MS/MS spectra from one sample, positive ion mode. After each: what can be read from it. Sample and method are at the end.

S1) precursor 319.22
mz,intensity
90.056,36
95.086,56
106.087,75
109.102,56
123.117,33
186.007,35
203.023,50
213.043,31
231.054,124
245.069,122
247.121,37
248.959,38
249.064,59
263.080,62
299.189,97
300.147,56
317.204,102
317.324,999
Small ions: 109.102 C8H13+, 106.087 C4H12NO2+, 95.086 C7H11+. RT 1548 s.

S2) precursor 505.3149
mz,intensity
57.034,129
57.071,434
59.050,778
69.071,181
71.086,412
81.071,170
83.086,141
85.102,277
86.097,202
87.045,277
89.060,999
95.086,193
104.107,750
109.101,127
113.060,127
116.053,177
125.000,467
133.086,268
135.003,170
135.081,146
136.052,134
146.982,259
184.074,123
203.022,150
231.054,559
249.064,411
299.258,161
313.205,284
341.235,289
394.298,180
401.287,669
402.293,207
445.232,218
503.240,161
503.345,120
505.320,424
Small ions: 135.081 C9H11O+, 113.060 C6H9O2+, 109.101 C8H13+, 104.107 C5H14NO+, 95.086 C7H11+, 89.060 C4H9O2+, 87.045 C4H7O2+, 86.097 C5H12N+, 85.102 C6H13+, 83.086 C6H11+, 81.071 C6H9+, 71.086 C5H11+, 69.071 C5H9+, 59.050 C3H7O+, 57.071 C4H9+, 57.034 C3H5O+. Possible markers: 104.107 (choline), 89.060 (polyethylene glycol unit). RT 1548 s.

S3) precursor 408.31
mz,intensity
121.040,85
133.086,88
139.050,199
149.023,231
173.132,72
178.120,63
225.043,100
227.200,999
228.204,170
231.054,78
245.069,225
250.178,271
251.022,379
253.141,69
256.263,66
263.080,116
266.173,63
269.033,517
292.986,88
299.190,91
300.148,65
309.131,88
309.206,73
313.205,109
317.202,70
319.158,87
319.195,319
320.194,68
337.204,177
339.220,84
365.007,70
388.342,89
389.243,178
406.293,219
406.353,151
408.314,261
Small ions: 139.050 C6H7N2O2+, 133.086 C6H13O3+. RT 1548 s.

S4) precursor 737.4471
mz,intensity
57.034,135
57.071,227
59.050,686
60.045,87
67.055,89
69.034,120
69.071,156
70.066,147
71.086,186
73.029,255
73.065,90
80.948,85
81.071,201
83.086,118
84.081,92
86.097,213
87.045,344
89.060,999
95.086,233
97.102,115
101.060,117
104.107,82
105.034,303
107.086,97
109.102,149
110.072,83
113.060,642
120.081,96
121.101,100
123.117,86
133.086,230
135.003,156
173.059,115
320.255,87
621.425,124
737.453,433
Small ions: 123.117 C9H15+, 121.101 C9H13+, 120.081 C8H10N+, 113.060 C6H9O2+, 110.072 C5H8N3+, 109.102 C8H13+, 107.086 C8H11+, 104.107 C5H14NO+, 101.060 C5H9O2+, 97.102 C7H13+, 95.086 C7H11+, 89.060 C4H9O2+, 87.045 C4H7O2+, 86.097 C5H12N+, 84.081 C5H10N+, 83.086 C6H11+, 81.071 C6H9+, 73.065 C4H9O+, 73.029 C3H5O2+, 71.086 C5H11+, 70.066 C4H8N+, 69.071 C5H9+, 69.034 C4H5O+, 67.055 C5H7+, 60.045 C2H6NO+, 59.050 C3H7O+, 57.034 C3H5O+. Possible markers: 89.060 (polyethylene glycol unit), 86.097 (leucine or isoleucine immonium). RT 1548 s.

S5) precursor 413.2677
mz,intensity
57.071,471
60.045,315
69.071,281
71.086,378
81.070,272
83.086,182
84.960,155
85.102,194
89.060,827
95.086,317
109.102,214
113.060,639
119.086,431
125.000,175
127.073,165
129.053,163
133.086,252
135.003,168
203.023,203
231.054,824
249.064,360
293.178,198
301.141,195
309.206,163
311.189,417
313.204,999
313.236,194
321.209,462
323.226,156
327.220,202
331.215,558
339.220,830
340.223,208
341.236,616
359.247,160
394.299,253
Small ions: 133.086 C6H13O3+, 119.086 C9H11+, 113.060 C6H9O2+, 109.102 C8H13+, 95.086 C7H11+, 89.060 C4H9O2+, 85.102 C6H13+, 83.086 C6H11+, 81.070 C6H9+, 71.086 C5H11+, 69.071 C5H9+, 60.045 C2H6NO+. Possible markers: 133.086 (polyethylene glycol unit), 89.060 (polyethylene glycol unit). RT 1548 s.

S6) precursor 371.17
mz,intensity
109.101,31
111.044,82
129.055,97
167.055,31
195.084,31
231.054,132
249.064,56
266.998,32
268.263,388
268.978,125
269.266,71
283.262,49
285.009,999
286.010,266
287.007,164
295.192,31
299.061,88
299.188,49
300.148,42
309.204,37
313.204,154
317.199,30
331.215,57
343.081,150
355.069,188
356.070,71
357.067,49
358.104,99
Reads as siloxane background ion. RT 1548 s.

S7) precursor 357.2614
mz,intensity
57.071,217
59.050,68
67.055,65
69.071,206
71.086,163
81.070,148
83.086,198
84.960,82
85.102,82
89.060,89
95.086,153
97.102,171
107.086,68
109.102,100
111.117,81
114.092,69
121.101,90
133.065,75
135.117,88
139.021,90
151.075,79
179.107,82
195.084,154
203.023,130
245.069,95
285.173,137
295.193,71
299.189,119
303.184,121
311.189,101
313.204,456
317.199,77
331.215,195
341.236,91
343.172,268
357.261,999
Small ions: 135.117 C10H15+, 121.101 C9H13+, 114.092 C6H12NO+, 111.117 C8H15+, 109.102 C8H13+, 107.086 C8H11+, 97.102 C7H13+, 95.086 C7H11+, 89.060 C4H9O2+, 85.102 C6H13+, 83.086 C6H11+, 81.070 C6H9+, 71.086 C5H11+, 69.071 C5H9+, 67.055 C5H7+, 59.050 C3H7O+, 57.071 C4H9+. Possible markers: 89.060 (polyethylene glycol unit). RT 1548 s.

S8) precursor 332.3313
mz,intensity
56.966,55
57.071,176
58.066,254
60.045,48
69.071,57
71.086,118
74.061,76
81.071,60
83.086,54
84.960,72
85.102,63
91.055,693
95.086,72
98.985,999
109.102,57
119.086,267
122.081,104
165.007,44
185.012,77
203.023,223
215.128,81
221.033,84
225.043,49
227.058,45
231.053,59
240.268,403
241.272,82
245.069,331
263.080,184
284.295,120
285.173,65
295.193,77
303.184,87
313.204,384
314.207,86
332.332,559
Small ions: 122.081 C4H12NO3+, 119.086 C9H11+, 109.102 C8H13+, 95.086 C7H11+, 91.055 C7H7+, 85.102 C6H13+, 83.086 C6H11+, 81.071 C6H9+, 74.061 C3H8NO+, 71.086 C5H11+, 69.071 C5H9+, 58.066 C3H8N+, 57.071 C4H9+. Possible markers: 91.055 (benzyl or tropylium). RT 1548 s.

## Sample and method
Sample origin: Theonella swinhoei
Mass spectrometer: Q Exactive
Preparation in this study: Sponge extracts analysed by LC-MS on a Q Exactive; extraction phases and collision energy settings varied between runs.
Dataset: Theonella swinhoei (white chemotype)
